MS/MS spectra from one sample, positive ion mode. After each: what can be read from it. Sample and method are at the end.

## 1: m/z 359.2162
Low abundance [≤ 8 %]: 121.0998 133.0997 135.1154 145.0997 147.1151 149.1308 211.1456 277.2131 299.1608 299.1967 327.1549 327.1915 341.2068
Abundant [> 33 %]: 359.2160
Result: Tentative composition C20H32NaO4+. (p = 0.66). Eluted at 573 s.

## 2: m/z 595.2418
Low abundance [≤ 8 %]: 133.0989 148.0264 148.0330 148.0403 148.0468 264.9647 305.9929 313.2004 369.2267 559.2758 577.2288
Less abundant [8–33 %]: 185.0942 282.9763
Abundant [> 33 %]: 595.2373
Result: Unknown. Eluted at 556 s.

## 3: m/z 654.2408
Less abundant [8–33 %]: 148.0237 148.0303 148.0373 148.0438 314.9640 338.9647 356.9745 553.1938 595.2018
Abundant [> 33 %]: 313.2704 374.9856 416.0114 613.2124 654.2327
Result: Small ions: 148.0373 C8H6NO2+. Eluted at 559 s.

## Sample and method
Listed for the study as a whole: Synechococcus, environmental samples
Instrument: Orbitrap Fusion
Preparation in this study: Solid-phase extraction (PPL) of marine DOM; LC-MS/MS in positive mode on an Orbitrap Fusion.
Material: algal extract diluted in marine DOM
Method: positive mode MS2, Orbitrap Fusion
Data set: DOM Interlab-LCMS 2021 - lab20
Accession: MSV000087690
